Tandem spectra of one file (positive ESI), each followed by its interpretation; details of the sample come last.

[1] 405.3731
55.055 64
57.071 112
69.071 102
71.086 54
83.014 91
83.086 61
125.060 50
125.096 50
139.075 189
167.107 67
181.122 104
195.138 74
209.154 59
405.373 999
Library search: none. No confident formula. Small ions: 167.107 C10H15O2+, 125.096 C8H13O+, 125.060 C7H9O2+, 83.086 C6H11+. Collision energy 27.5.

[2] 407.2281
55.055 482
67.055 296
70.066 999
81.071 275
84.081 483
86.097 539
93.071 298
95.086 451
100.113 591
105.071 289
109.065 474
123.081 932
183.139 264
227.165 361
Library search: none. No confident formula. Mass differences fit C6H12O6 to 227.165. Small ions: 123.081 C8H11O+, 109.065 C7H9O+, 100.113 C6H14N+, 95.086 C7H11+, 93.071 C7H9+, 86.097 C5H12N+, 84.081 C5H10N+, 81.071 C6H9+. Often a marker: 86.097 (leucine or isoleucine immonium), 84.081 (lysine or pipecolate immonium); isomers are possible. Collision energy 27.5.

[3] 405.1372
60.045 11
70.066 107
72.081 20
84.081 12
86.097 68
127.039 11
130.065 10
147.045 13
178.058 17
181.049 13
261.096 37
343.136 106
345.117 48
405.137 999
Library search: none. No confident formula. Mass differences fit C2H4O2 to 345.117. Small ions: 130.065 C9H8N+, 127.039 C6H7O3+, 86.097 C5H12N+, 84.081 C5H10N+, 72.081 C4H10N+. Often a marker: 86.097 (leucine or isoleucine immonium); isomers are possible. Collision energy 27.5.

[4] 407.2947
79.055 383 C6H7+
81.071 412 C6H9+
91.055 444 C7H7+
93.071 618 C7H9+
95.086 380 C7H11+
105.070 716 C8H9+
107.086 513 C8H11+
119.086 999 C9H11+
131.086 398 C10H11+
133.101 582 C10H13+
145.101 591 C11H13+
157.102 639 C12H13+
159.117 387 C12H15+
169.102 400 C13H13+
Tentative composition C28H39O2+. Collision energy 27.5.

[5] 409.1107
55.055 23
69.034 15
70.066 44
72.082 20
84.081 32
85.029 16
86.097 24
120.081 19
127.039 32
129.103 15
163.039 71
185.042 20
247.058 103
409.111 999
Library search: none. No confident formula. Mass differences fit C6H10O5 to 247.058. Small ions: 129.103 C6H13N2O+, 127.039 C6H7O3+, 120.081 C8H10N+, 86.097 C5H12N+, 85.029 C4H5O2+, 84.081 C5H10N+, 69.034 C4H5O+. Often a marker: 120.081 (phenylalanine immonium), 86.097 (leucine or isoleucine immonium), 84.081 (lysine or pipecolate immonium); isomers are possible. Collision energy 27.5.

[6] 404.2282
70.066 364
72.082 137
84.081 315
85.029 118 C4H5O2+
86.097 427
107.086 277 C8H11+
129.103 139
133.065 183 C9H9O+
147.116 98 C11H15+
181.049 98 C9H9O4+
189.127 242 C13H17O+
191.143 160 C13H19O+
197.117 999 C11H17O3+
207.139 244 C13H19O2+
Tentative composition C19H34NO8+. Collision energy 27.5.

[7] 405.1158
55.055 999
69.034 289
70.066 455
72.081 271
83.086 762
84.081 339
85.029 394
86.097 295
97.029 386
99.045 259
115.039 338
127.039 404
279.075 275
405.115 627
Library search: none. No confident formula. Small ions: 127.039 C6H7O3+, 115.039 C5H7O3+, 99.045 C5H7O2+, 97.029 C5H5O2+, 86.097 C5H12N+, 85.029 C4H5O2+, 84.081 C5H10N+, 83.086 C6H11+, 72.081 C4H10N+. Often a marker: 86.097 (leucine or isoleucine immonium), 84.081 (lysine or pipecolate immonium); isomers are possible. Collision energy 27.5.

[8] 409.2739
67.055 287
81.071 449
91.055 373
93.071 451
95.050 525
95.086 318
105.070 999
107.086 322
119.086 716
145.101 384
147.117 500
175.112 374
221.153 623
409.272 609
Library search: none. No confident formula. Small ions: 147.117 C11H15+, 145.101 C11H13+, 119.086 C9H11+, 107.086 C8H11+, 105.070 C8H9+, 95.086 C7H11+, 95.050 C6H7O+, 93.071 C7H9+, 91.055 C7H7+, 81.071 C6H9+. Often a marker: 91.055 (benzyl or tropylium); isomers are possible. Collision energy 27.5.

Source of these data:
Source given for the study: Begonia cucullata
Acquired on: Q Exactive
Data set: Reference metabolome of Begonia cucullata, several tissues, redundant spectra removed
